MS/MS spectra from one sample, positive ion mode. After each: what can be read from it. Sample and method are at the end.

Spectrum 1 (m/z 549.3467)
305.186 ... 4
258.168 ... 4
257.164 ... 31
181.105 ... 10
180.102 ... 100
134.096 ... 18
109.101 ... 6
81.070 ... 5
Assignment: Small ions: 134.096 C9H12N+, 109.101 C8H13+, 81.070 C6H9+. RT 264 s.

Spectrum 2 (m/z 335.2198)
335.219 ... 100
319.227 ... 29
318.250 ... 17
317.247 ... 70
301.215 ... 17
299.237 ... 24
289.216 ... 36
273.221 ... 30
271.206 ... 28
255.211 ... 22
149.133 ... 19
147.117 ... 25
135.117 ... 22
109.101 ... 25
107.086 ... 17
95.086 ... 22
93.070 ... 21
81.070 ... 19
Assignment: Best ion formula, uncertain: C20H31O4+. Confidence 0.86. RT 264 s.
Peak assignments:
81.070: C6H9+
93.070: C7H9+
95.086: C7H11+
107.086: C8H11+
109.101: C8H13+
135.117: C10H15+
147.117: C11H15+
149.133: C11H17+
255.211: C19H27+
271.206: C19H27O+
273.221: C19H29O+
289.216: C19H29O2+
335.219: C20H31O4+ (precursor)
Possible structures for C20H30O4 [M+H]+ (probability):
Agathic acid, C=C1CCC2C(C)(C(=O)O)CCCC2(C)C1CCC(C)=CC(=O)O 0.14
something else 0.86

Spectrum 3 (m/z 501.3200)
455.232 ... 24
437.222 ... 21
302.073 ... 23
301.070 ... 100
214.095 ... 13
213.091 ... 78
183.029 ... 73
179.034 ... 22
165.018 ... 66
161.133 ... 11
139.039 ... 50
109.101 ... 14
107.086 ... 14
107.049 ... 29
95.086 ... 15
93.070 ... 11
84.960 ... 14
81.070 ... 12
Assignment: Small ions: 161.133 C12H17+, 109.101 C8H13+, 107.086 C8H11+, 95.086 C7H11+, 93.070 C7H9+, 81.070 C6H9+. RT 257 s.

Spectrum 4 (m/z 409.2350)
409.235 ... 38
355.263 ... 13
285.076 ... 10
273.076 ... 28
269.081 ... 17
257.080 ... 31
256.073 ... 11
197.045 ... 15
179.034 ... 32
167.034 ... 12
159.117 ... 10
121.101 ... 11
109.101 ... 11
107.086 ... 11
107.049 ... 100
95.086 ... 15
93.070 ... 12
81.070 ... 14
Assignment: Small ions: 159.117 C12H15+, 121.101 C9H13+, 109.101 C8H13+, 107.086 C8H11+, 95.086 C7H11+, 93.070 C7H9+, 81.070 C6H9+. Ranked ion formulas (unconfirmed): C19H38O7P+, score 0.29. RT 251 s.

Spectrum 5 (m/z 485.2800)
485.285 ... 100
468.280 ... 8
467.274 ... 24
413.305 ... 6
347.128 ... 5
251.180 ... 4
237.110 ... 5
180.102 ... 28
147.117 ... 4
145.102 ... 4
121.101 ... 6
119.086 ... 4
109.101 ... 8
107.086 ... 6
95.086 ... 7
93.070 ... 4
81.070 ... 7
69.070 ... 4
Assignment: Small ions: 147.117 C11H15+, 145.102 C11H13+, 121.101 C9H13+, 119.086 C9H11+, 109.101 C8H13+, 107.086 C8H11+, 95.086 C7H11+, 93.070 C7H9+, 81.070 C6H9+, 69.070 C5H9+. RT 258 s.

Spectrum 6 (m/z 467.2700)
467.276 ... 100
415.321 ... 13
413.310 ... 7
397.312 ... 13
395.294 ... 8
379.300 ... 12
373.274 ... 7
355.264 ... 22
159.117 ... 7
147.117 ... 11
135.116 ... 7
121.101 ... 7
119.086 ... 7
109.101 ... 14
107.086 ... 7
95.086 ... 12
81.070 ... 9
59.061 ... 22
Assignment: Small ions: 159.117 C12H15+, 147.117 C11H15+, 135.116 C10H15+, 121.101 C9H13+, 119.086 C9H11+, 109.101 C8H13+, 107.086 C8H11+, 95.086 C7H11+, 81.070 C6H9+, 59.061 C2H7N2+. RT 257 s.

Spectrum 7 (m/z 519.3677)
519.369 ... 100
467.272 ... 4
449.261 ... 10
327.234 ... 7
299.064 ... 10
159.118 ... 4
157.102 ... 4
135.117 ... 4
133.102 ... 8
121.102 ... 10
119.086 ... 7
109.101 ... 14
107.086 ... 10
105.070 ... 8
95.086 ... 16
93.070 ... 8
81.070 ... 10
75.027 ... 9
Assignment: Best ion formula, uncertain: C29H52NaO6+. This scan alone may not settle the call. Confidence 0.72. RT 262 s.
Peak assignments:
81.070: C6H9+
93.070: C7H9+
95.086: C7H11+
105.070: C8H9+
107.086: C8H11+
109.101: C8H13+
119.086: C9H11+
121.102: C9H13+
133.102: C10H13+
135.117: C10H15+
157.102: C12H13+
159.118: C12H15+
519.369: C29H52NaO6+ (precursor)

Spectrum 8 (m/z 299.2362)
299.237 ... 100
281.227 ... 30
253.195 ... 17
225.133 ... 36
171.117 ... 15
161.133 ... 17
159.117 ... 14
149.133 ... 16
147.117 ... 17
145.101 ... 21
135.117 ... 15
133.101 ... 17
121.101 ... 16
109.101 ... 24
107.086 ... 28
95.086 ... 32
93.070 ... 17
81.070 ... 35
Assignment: Best ion formula, uncertain: C21H31O+. Confidence 0.80. RT 258 s.
Peak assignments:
81.070: C6H9+
93.070: C7H9+
95.086: C7H11+
107.086: C8H11+
109.101: C8H13+
121.101: C9H13+
133.101: C10H13+
135.117: C10H15+
145.101: C11H13+
147.117: C11H15+
149.133: C11H17+
159.117: C12H15+
161.133: C12H17+
171.117: C13H15+
253.195: C19H25+
281.227: C21H29+
299.237: C21H31O+ (precursor)

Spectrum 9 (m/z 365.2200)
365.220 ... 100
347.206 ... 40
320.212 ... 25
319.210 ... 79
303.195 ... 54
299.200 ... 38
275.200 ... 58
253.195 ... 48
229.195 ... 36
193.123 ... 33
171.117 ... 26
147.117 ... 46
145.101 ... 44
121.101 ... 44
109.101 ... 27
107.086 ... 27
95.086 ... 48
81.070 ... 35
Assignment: Small ions: 171.117 C13H15+, 147.117 C11H15+, 145.101 C11H13+, 121.101 C9H13+, 109.101 C8H13+, 107.086 C8H11+, 95.086 C7H11+, 81.070 C6H9+. RT 264 s.

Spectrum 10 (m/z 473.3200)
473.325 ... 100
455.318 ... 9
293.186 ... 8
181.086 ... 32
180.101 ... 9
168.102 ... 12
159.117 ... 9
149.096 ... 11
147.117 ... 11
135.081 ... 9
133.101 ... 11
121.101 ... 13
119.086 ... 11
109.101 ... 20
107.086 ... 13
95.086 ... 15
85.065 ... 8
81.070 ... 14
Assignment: Small ions: 159.117 C12H15+, 147.117 C11H15+, 133.101 C10H13+, 121.101 C9H13+, 119.086 C9H11+, 109.101 C8H13+, 107.086 C8H11+, 95.086 C7H11+, 81.070 C6H9+. RT 254 s.

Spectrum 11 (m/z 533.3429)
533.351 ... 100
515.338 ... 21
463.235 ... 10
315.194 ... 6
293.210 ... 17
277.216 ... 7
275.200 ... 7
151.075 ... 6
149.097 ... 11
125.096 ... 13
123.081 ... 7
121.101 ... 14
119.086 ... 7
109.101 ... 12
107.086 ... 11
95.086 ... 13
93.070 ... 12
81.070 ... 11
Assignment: Small ions: 121.101 C9H13+, 119.086 C9H11+, 109.101 C8H13+, 107.086 C8H11+, 95.086 C7H11+, 93.070 C7H9+, 81.070 C6H9+. Ranked ion formulas (unconfirmed): C29H50NaO7+, score 0.10. RT 253 s.

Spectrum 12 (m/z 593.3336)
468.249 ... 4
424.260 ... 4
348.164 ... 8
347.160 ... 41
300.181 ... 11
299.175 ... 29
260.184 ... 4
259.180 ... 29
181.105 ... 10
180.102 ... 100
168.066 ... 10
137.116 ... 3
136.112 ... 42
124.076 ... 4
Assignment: Tentatively Urobilinogen, CCC1=C(C)C(Cc2[nH]c(Cc3[nH]c(CC4NC(=O)C(C)=C4CC)c(C)c3CCC(=O)O)c(CCC(=O)O)c2C)NC1=O (C33H44N4O6, [M+H]+). Likely class: Tetrapyrroles and derivatives. Confidence 0.61. RT 261 s.
Peak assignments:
124.076: C7H10NO+
136.112: C9H14N+
168.066: C8H10NO3+
180.102: C10H14NO2+
259.180: C16H23N2O+
299.175: C18H23N2O2+
347.160: C18H23N2O5+
Possible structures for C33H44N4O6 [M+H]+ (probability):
Urobilinogen, CCC1=C(C)C(Cc2[nH]c(Cc3[nH]c(CC4NC(=O)C(C)=C4CC)c(C)c3CCC(=O)O)c(CCC(=O)O)c2C)NC1=O 0.61
CCC1=C(C)C(Cc2[nH]c(Cc3[nH]c(CC4NC(=O)C(CC)=C4C)c(C)c3CCC(=O)O)c(CCC(=O)O)c2C)NC1=O 0.08
something else 0.31

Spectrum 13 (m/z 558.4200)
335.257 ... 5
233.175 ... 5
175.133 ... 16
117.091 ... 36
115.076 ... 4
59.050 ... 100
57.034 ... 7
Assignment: Likely PPG (9), CC(O)COC(C)COC(C)COC(C)COC(C)COC(C)COC(C)COC(C)COC(C)CO (C27H56O10, [M+NH4]+). Confidence 0.88. RT 258 s.
Peak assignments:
57.034: C3H5O+
59.050: C3H7O+
115.076: C6H11O2+
117.091: C6H13O2+
175.133: C9H19O3+
233.175: C12H25O4+
Possible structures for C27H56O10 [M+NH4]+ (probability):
PPG (9), CC(O)COC(C)COC(C)COC(C)COC(C)COC(C)COC(C)COC(C)COC(C)CO 0.88
something else 0.12

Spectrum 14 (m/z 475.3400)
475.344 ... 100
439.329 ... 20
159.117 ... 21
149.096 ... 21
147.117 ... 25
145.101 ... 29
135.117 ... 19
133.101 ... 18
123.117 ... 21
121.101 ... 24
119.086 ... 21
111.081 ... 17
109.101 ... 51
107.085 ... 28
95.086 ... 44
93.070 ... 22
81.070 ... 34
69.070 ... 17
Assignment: Ion C29H47O5+, likely [M+H]+ of C29H46O5; structure open. This scan alone may not settle the call. Confidence 0.71. RT 252 s.
Peak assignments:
69.070: C5H9+
81.070: C6H9+
93.070: C7H9+
95.086: C7H11+
107.085: C8H11+
109.101: C8H13+
111.081: C7H11O+
119.086: C9H11+
121.101: C9H13+
123.117: C9H15+
133.101: C10H13+
135.117: C10H15+
145.101: C11H13+
147.117: C11H15+
149.096: C10H13O+
159.117: C12H15+
475.344: C29H47O5+ (precursor)
Possible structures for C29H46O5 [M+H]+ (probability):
16-Desacetylfusidic acid, CC(C)=CCCC(C(=O)O)=C1C(O)CC2(C)C1CC(O)C1C3(C)CCC(O)C(C)C3CCC12C 0.15
something else 0.85

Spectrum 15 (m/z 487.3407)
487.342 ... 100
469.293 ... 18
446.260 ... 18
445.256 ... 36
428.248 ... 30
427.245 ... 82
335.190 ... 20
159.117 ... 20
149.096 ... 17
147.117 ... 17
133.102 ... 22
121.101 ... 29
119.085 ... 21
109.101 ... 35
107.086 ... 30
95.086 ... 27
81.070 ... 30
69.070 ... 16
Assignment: The ion is C30H47O5+. Confidence 0.93. RT 251 s.
Peak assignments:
69.070: C5H9+
81.070: C6H9+
95.086: C7H11+
107.086: C8H11+
109.101: C8H13+
119.085: C9H11+
121.101: C9H13+
133.102: C10H13+
147.117: C11H15+
149.096: C10H13O+
159.117: C12H15+
487.342: C30H47O5+ (precursor)

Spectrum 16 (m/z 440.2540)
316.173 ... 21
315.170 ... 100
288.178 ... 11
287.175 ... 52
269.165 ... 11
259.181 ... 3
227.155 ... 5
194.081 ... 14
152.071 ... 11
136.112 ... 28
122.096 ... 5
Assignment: Small ions: 136.112 C9H14N+, 122.096 C8H12N+. RT 265 s.

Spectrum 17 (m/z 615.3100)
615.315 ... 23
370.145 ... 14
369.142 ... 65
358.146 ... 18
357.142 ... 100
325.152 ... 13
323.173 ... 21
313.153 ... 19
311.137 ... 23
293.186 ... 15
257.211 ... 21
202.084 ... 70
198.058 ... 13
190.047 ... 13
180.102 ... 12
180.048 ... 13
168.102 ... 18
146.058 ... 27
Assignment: Ion C33H44N4NaO6+, likely [M+Na]+ of C33H44N4O6; structure open. Confidence 0.77. RT 263 s.
Peak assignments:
146.058: C7H9NNaO+
168.102: C9H14NO2+
180.102: C10H14NO2+
202.084: C10H13NNaO2+
257.211: C15H29O3+
615.315: C33H44N4NaO6+ (precursor)
Possible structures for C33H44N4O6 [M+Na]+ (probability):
C=CC1=C(C)C(Cc2[nH]c(CC3=C(CCC(=O)O)C(C)C(=CC4NC(=O)C(C)C4CC)N3)c(CCC(=O)O)c2C)NC1=O 0.23
something else 0.77

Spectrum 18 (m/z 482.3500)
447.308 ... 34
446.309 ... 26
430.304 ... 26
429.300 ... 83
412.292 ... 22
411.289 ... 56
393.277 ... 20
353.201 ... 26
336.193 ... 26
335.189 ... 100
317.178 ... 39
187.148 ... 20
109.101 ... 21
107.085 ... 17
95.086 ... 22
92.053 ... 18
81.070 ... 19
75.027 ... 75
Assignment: Best ion formula, uncertain: C27H48NO6+. This scan alone may not settle the call. Confidence 0.72. RT 262 s.
Peak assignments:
81.070: C6H9+
95.086: C7H11+
107.085: C8H11+
109.101: C8H13+
187.148: C14H19+
393.277: C27H37O2+
411.289: C27H39O3+
429.300: C27H41O4+
447.308: C27H43O5+
Possible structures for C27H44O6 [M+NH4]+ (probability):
CC(CC=CC(CO)C(=O)O)C1CCC2C3C(O)CC4CC(O)CCC4(C)C3CC(O)C12C 0.15
something else 0.85

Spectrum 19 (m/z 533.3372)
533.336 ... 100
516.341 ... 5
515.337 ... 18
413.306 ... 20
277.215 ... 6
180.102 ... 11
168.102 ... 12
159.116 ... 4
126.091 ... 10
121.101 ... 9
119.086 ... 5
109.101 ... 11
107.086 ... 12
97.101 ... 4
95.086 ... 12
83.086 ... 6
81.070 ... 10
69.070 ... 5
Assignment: Small ions: 121.101 C9H13+, 119.086 C9H11+, 109.101 C8H13+, 107.086 C8H11+, 97.101 C7H13+, 95.086 C7H11+, 83.086 C6H11+, 81.070 C6H9+, 69.070 C5H9+. RT 264 s.

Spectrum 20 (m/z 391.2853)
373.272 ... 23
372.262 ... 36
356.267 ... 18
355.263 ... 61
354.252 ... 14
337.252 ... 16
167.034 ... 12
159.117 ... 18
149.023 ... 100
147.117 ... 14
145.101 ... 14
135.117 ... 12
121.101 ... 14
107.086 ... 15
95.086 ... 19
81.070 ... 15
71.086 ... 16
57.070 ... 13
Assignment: Likely 12-Ketolithocholic acid, CC(CCC(=O)O)C1CCC2C3CCC4CC(O)CCC4(C)C3CC(=O)C12C or a close isomer (C24H38O4, [M+H]+). Confidence 0.73. RT 252 s.
Peak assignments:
57.070: C4H9+
71.086: C5H11+
81.070: C6H9+
95.086: C7H11+
107.086: C8H11+
121.101: C9H13+
135.117: C10H15+
145.101: C11H13+
147.117: C11H15+
149.023: C8H5O3+
159.117: C12H15+
167.034: C8H7O4+
337.252: C24H33O+
355.263: C24H35O2+
373.272: C24H37O3+
Possible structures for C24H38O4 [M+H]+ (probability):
12-Ketolithocholic acid, CC(CCC(=O)O)C1CCC2C3CCC4CC(O)CCC4(C)C3CC(=O)C12C 0.14
3beta-Hydroxy-11-oxo-5beta-cholan-24-oic Acid, CC(CCC(=O)O)C1CCC2C3CCC4CC(O)CCC4(C)C3C(=O)CC12C 0.12
3alpha,7beta-Dihydroxy-5beta-chol-22-en-24-oic Acid, CC(C=CC(=O)O)C1CCC2C3C(O)CC4CC(O)CCC4(C)C3CCC12C 0.06
7beta-Hydroxy-12-oxo-5beta-cholan-24-oic Acid, CC(CCC(=O)O)C1CCC2C3C(O)CC4CCCCC4(C)C3CC(=O)C12C 0.05
something else 0.63

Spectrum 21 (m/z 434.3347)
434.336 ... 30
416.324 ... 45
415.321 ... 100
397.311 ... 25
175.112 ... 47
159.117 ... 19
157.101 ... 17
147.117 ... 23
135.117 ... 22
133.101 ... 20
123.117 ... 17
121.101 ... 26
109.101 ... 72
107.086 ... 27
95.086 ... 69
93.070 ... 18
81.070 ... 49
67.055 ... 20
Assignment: The ion is C27H45O4+. What was isolated is the M+1 isotope of that ion. Confidence 0.93. RT 259 s.

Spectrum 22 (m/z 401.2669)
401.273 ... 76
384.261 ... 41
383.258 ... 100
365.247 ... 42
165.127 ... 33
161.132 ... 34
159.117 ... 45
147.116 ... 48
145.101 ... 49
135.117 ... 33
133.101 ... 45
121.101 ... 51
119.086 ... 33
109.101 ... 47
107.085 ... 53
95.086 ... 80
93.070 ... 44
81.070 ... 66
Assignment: Mass differences fit H2O to 383.258, 2 H2O to 365.247. Small ions: 161.132 C12H17+, 159.117 C12H15+, 147.116 C11H15+, 145.101 C11H13+, 135.117 C10H15+, 133.101 C10H13+, 121.101 C9H13+, 119.086 C9H11+, 109.101 C8H13+, 107.085 C8H11+, 95.086 C7H11+, 93.070 C7H9+, 81.070 C6H9+. RT 251 s.

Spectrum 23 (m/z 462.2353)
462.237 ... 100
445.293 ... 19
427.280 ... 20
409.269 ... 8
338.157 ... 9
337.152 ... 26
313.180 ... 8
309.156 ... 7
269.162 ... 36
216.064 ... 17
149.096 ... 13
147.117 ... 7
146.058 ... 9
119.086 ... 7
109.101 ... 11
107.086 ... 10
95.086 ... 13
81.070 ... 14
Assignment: Best ion formula, uncertain: C21H36NO10+. This spectrum alone may not be enough to confirm it. Confidence 0.64. RT 266 s.
Peak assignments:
81.070: C6H9+
95.086: C7H11+
107.086: C8H11+
109.101: C8H13+
119.086: C9H11+
147.117: C11H15+
149.096: C10H13O+
216.064: C9H12O6+•
269.162: C14H23NO4+•
309.156: C13H25O8+
313.180: C20H25O3+
337.152: C14H25O9+
462.237: C21H36NO10+ (precursor)

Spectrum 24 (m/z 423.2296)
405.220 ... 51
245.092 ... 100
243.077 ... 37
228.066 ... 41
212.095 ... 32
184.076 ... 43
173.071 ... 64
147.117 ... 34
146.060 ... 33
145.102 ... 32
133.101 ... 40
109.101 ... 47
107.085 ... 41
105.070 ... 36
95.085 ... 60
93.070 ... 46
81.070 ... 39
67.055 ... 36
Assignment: Mass differences fit H2O to 405.220. Small ions: 147.117 C11H15+, 145.102 C11H13+, 133.101 C10H13+, 109.101 C8H13+, 107.085 C8H11+, 105.070 C8H9+, 95.085 C7H11+, 93.070 C7H9+, 81.070 C6H9+, 67.055 C5H7+. Ranked ion formulas (unconfirmed): C25H31N2O4+, score 0.42. RT 262 s.

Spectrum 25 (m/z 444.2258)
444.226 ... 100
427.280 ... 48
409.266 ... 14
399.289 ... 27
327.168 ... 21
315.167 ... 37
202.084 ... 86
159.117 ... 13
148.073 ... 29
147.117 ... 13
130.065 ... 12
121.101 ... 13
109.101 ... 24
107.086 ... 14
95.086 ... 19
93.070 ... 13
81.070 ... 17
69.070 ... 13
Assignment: Best ion formula, uncertain: C25H31N3NaO3+. This scan alone may not settle the call. Confidence 0.87. RT 255 s.
Peak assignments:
69.070: C5H9+
81.070: C6H9+
93.070: C7H9+
95.086: C7H11+
107.086: C8H11+
109.101: C8H13+
121.101: C9H13+
130.065: C9H8N+
147.117: C11H15+
148.073: C7H11NNaO+
159.117: C12H15+
202.084: C10H13NNaO2+
315.167: C16H24N2NaO3+
444.226: C25H31N3NaO3+ (precursor)

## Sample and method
Sample origin: Rattus norvegicus
MS platform: Q Exactive
Run details: material: feces
Data set: ONR RatStudy
Keywords: Sleep Deprivation
